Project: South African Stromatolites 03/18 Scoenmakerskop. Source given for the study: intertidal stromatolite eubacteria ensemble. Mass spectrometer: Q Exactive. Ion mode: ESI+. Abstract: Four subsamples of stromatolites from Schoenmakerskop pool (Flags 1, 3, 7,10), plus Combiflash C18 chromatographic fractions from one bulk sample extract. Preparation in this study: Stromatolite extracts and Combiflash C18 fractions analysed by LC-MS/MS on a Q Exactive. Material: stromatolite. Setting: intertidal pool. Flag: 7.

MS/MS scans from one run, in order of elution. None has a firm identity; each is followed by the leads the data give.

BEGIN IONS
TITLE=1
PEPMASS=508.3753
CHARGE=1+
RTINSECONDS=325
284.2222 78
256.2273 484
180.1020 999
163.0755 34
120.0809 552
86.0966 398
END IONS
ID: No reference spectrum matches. Ranked ion formulas (unconfirmed): C28H50N3O5+, score 0.53; C26H55NO6P+, score 0.45. If right, neutral C28H49N3O5, [M+H]+. If C28H50N3O5+: assigned ions: 284.2222 C16H30NO3+, 256.2273 C15H30NO2+, 180.1020 C10H14NO2+, 120.0809 C8H10N+, 86.0966 C5H12N+.

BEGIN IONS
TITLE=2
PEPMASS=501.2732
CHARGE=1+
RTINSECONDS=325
501.2746 999 C26H42KN2O5+ (precursor)
483.3883 221
237.1528 306
236.1497 543 C10H22NO5+
162.1117 20
145.1054 21
144.1020 59 C7H14NO2+
100.1118 21
95.0855 31 C7H11+
85.0285 22 C4H5O2+
END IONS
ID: Likely formula C26H42N2O5 ([M+K]+, ion C26H42KN2O5+). Likely class: Carboxylic acids and derivatives. Another ion of the same compound would help confirm this.

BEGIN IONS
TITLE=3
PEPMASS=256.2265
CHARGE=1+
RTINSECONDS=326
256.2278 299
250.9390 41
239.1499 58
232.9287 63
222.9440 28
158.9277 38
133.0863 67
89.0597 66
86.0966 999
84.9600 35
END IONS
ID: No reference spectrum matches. Ranked ion formulas (unconfirmed): C15H30NO2+, score 0.14. By mass alone: 89.0597 C4H9O2+, 86.0966 C5H12N+.

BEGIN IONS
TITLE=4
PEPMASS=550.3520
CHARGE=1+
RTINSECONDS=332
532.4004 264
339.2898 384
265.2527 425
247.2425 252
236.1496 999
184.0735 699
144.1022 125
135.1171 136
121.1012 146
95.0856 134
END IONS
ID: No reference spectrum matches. Ranked ion formulas (unconfirmed): C27H53NO8P+, score 0.30; C34H48NO5+, score 0.17. By mass alone: 144.1022 C7H14NO2+, 135.1171 C10H15+, 121.1012 C9H13+, 95.0856 C7H11+.

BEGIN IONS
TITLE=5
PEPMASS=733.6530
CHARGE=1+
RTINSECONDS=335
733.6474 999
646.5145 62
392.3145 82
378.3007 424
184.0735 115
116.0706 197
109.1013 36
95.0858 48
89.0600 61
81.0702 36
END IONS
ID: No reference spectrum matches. Formula: undetermined. By mass alone: 116.0706 C5H10NO2+, 109.1013 C8H13+, 95.0858 C7H11+, 89.0600 C4H9O2+, 81.0702 C6H9+.

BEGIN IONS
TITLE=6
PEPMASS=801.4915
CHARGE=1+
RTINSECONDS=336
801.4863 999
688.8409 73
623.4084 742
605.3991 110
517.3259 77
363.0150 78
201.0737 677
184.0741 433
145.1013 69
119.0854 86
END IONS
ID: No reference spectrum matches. Formula: undetermined. By mass alone: 145.1013 C11H13+, 119.0854 C9H11+.

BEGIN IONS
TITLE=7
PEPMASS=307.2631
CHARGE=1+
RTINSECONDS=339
307.2634 262 C20H35O2+ (precursor)
137.1324 130 C10H17+
123.1168 255 C9H15+
121.1013 67 C9H13+
109.1013 500 C8H13+
97.1012 67 C7H13+
95.0856 999 C7H11+
93.0699 64 C7H9+
83.0858 84 C6H11+
81.0701 804 C6H9+
END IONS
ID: Likely formula C20H34O2 ([M+H]+, ion C20H35O2+). Likely class: Fatty Acyls.

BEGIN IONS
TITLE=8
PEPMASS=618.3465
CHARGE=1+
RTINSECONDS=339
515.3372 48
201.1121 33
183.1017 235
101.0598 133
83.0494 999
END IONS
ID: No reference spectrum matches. Formula: undetermined. By mass alone: 101.0598 C5H9O2+, 83.0494 C5H7O+.

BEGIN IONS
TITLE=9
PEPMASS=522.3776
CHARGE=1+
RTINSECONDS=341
522.3788 555 C28H53NNaO6+ (precursor)
435.3088 999
419.3132 578 C24H44NaO4+
184.0728 170
125.1325 205 C9H17+
111.1170 368 C8H15+
97.1013 738 C7H13+
93.0547 345 C3H9O3+
83.0857 415 C6H11+
75.0444 198 C3H7O2+
END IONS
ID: Best ion formula, uncertain: C28H53NNaO6+. A better scan would help confirm this.

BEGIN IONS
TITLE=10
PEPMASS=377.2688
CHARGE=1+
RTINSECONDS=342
377.2676 794 C23H37O4+ (precursor)
285.2215 999 C20H29O+ (C3H8O3 lost)
267.2116 789 C20H27+
161.0964 504 C11H13O+
159.1170 804 C12H15+
157.1014 599 C12H13+
145.1011 475 C11H13+
131.0854 658 C10H11+
119.0856 771 C9H11+
105.0701 465 C8H9+
END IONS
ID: Likely the lipid MG 20:5 (C23H36O4, [M+H]+).

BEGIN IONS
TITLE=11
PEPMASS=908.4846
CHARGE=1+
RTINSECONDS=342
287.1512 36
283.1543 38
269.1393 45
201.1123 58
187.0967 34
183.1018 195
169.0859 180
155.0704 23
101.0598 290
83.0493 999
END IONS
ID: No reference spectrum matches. Formula: undetermined. By mass alone: 101.0598 C5H9O2+, 83.0493 C5H7O+.

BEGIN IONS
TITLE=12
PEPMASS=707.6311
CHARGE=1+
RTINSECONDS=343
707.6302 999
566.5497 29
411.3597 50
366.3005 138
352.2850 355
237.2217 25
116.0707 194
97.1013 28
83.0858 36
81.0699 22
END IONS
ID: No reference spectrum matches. Ranked ion formulas (unconfirmed): C43H83N2O5+, score 0.41. By mass alone: 116.0707 C5H10NO2+, 97.1013 C7H13+, 83.0858 C6H11+, 81.0699 C6H9+.

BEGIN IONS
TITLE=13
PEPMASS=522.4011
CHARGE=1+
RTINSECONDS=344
435.3087 999
419.3135 461
184.0740 157 C9H12O4+•
125.1325 189 C9H17+
111.1170 557 C8H15+
97.1014 913 C7H13+
93.0548 430 C3H9O3+
85.1014 167 C6H13+
83.0857 464 C6H11+
75.0444 263 C3H7O2+
END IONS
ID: Ion formula C27H56NO8+; adduct and structure open.

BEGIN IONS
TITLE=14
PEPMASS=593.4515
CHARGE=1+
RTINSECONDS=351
593.4506 999 C32H62N2NaO6+ (precursor)
576.4254 43 C32H59NNaO6+ (NH3 lost)
479.3718 372
419.3250 52 C23H44N2NaO3+
409.8625 24
402.3007 34
401.3145 42 C23H42N2NaO2+
366.3405 24
197.1150 118 C9H18NaO3+
137.0687 630 C5H10N2NaO+
END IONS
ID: Best ion formula, uncertain: C32H62N2NaO6+.

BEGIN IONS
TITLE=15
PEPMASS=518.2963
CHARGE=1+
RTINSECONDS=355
283.1557 30
252.1445 33
201.1117 37
183.1018 272 C10H15O3+
104.1073 22
101.0599 245 C5H9O2+
95.0856 27
83.0494 999 C5H7O+
81.0701 31
END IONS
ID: Best ion formula, uncertain: C25H44NO10+.

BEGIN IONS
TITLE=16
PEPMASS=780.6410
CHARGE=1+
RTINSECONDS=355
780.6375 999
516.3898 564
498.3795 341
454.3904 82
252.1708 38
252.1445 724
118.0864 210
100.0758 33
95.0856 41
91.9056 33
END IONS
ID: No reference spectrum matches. Formula: undetermined. By mass alone: 118.0864 C5H12NO2+, 95.0856 C7H11+.

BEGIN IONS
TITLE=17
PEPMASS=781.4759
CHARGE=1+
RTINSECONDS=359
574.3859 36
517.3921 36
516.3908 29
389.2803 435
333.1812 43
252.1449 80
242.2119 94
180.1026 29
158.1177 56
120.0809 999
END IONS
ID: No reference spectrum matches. Formula: undetermined. By mass alone: 158.1177 C8H16NO2+, 120.0809 C8H10N+.

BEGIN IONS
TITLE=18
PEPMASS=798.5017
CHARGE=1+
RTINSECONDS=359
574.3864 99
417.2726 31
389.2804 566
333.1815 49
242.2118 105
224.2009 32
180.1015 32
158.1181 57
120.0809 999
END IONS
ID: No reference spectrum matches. Formula: undetermined. By mass alone: 158.1181 C8H16NO2+, 120.0809 C8H10N+.

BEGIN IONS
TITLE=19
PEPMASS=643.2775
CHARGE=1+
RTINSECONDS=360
625.2665 215 C35H37N4O7+ (H2O lost)
599.2867 55 C34H39N4O6+ (CO2 lost)
565.2449 186 C33H33N4O5+ (C2H6O3 lost)
556.2684 999
539.2660 201
527.2294 159 C30H31N4O5+
521.2552 70
512.2785 124
483.2392 153
439.2475 63
END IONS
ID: Likely formula C35H38N4O8 ([M+H]+, ion C35H39N4O8+).

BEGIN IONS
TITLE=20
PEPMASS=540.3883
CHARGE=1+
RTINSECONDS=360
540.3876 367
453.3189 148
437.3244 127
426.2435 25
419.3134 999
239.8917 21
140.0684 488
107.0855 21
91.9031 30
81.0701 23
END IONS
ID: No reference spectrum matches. Ranked ion formulas (unconfirmed): C28H55NNaO7+, score 0.43.

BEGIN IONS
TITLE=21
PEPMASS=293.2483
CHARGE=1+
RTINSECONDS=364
293.2483 179 C19H33O2+ (precursor)
173.1328 110
137.1328 150 C10H17+
135.1170 116 C10H15+
123.1169 301 C9H15+
121.1013 140 C9H13+
109.1013 515 C8H13+
95.0856 999 C7H11+
93.0700 104 C7H9+
81.0701 904 C6H9+
END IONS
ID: A weak lead: FA 18:3 methyl ester, C19H32O2, [M+H]+.

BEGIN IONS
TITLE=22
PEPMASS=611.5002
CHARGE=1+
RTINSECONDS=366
611.5000 999 C35H67N2O6+ (precursor)
455.3852 47 C26H51N2O4+
437.3741 214 C26H49N2O3+
419.3641 143 C26H47N2O2+
406.3329 70 C25H44NO3+
401.3530 82
147.1128 65 C6H15N2O2+
129.1023 850 C6H13N2O+
116.0707 158 C5H10NO2+
84.0810 315 C5H10N+
END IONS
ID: Best ion formula, uncertain: C35H67N2O6+.

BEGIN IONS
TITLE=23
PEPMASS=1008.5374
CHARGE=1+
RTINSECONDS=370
287.1494 30
283.1563 27
269.1389 33
201.1124 64 C10H17O4+
187.0966 37
183.1018 197 C10H15O3+
169.0864 145 C9H13O3+
155.0707 37
101.0598 248 C5H9O2+
83.0494 999 C5H7O+
END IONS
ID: Best ion formula, uncertain: C48H82NO21+.

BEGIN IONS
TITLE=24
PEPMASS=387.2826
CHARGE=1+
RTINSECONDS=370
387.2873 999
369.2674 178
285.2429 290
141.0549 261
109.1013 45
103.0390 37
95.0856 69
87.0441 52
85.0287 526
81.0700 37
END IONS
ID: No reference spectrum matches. Formula: undetermined. By mass alone: 141.0549 C7H9O3+, 109.1013 C8H13+, 103.0390 C4H7O3+, 95.0856 C7H11+, 87.0441 C4H7O2+, 85.0287 C4H5O2+, 81.0700 C6H9+.

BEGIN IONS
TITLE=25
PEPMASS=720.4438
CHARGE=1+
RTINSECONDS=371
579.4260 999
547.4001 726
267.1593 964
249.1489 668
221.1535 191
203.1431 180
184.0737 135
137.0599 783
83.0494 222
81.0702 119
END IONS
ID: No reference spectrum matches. Ranked ion formulas (unconfirmed): C36H67NO11P+, score 0.49. Losses from the precursor: C2H8NO4P to 579.4260. By mass alone: 83.0494 C5H7O+, 81.0702 C6H9+.

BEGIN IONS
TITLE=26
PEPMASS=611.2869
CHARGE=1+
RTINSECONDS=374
611.2873 524 C35H39N4O6+ (precursor)
568.2692 230
551.2656 999 C33H35N4O4+ (C2H4O2 lost)
509.2535 122 C31H33N4O3+
479.2463 301
478.2410 79
464.2213 62 C31H30NO3+
437.2346 96
435.2235 66 C21H31N4O6+
129.1026 122 C6H13N2O+
END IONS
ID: Likely formula C35H38N4O6 ([M+H]+, ion C35H39N4O6+). Likely class: Tetrapyrroles and derivatives.
Candidates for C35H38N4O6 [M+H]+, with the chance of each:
CCC1c2cc3[nH]c4c(c3C)C(=O)C(C(=O)OC)c4c3nc(cc4[nH]c(cc(n2)C1C)c(C(C)=O)c4C)C(C)C3CCC(=O)O (23%)
none of these (77%)

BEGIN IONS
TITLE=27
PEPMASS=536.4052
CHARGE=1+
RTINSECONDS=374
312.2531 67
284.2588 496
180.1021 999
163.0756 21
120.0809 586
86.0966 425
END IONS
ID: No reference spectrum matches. Ranked ion formulas (unconfirmed): C30H54N3O5+, score 0.21. By mass alone: 120.0809 C8H10N+, 86.0966 C5H12N+.

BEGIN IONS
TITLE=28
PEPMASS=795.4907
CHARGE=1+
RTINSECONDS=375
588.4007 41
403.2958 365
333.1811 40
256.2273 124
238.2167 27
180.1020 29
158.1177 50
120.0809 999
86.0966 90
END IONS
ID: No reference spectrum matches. Formula: undetermined. By mass alone: 158.1177 C8H16NO2+, 120.0809 C8H10N+, 86.0966 C5H12N+.

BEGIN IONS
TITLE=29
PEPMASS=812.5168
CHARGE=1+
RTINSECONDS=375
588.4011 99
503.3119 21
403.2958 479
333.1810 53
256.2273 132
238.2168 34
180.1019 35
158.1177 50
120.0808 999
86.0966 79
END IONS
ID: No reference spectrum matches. Formula: undetermined. By mass alone: 158.1177 C8H16NO2+, 120.0808 C8H10N+, 86.0966 C5H12N+.

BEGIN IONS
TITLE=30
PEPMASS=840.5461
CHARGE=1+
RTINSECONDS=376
588.4017 109 C33H54N3O6+
403.2959 515 C24H39N2O3+
333.1811 51 C18H25N2O4+
256.2274 120 C15H30NO2+
238.2164 26
180.1021 36
158.1177 43 C8H16NO2+
120.0809 999 C8H10N+
86.0966 74 C5H12N+
END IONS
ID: Best ion formula, uncertain: C46H74N5O9+.

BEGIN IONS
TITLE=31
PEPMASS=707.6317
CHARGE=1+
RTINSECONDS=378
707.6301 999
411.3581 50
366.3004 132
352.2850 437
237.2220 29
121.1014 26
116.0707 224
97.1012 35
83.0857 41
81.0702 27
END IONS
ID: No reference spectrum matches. Ranked ion formulas (unconfirmed): C43H83N2O5+, score 0.28. By mass alone: 121.1014 C9H13+, 116.0707 C5H10NO2+, 97.1012 C7H13+, 83.0857 C6H11+, 81.0702 C6H9+.

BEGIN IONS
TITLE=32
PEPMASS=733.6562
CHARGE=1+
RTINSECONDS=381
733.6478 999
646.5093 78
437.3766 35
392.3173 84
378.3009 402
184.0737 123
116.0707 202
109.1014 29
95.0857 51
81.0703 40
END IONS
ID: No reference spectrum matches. Formula: undetermined. By mass alone: 116.0707 C5H10NO2+, 109.1014 C8H13+, 95.0857 C7H11+, 81.0703 C6H9+.

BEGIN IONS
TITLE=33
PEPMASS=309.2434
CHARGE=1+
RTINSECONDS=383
277.2165 449 C18H29O2+ (CH4O lost)
179.1432 999 C12H19O+
135.1169 378 C10H15+
121.1012 236 C9H13+
107.0856 211 C8H11+
99.0805 347 C6H11O+
95.0856 206 C7H11+
93.0700 320 C7H9+
81.0701 316 C6H9+
79.0544 169 C6H7+
END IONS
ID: A weak lead: FA 18:3;O methyl ester, C19H32O3, [M+H]+.

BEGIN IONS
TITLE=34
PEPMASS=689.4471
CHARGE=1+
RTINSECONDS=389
495.4054 999 C30H55O5+
339.2900 841 C21H39O3+
231.1594 828 C12H23O4+
139.1120 310 C9H15O+
121.1014 332 C9H13+
109.1013 146 C8H13+
97.1015 214 C7H13+
95.0856 263 C7H11+
93.0700 150 C7H9+
81.0701 287 C6H9+
END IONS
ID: Best ion formula, uncertain: C36H65O12+.
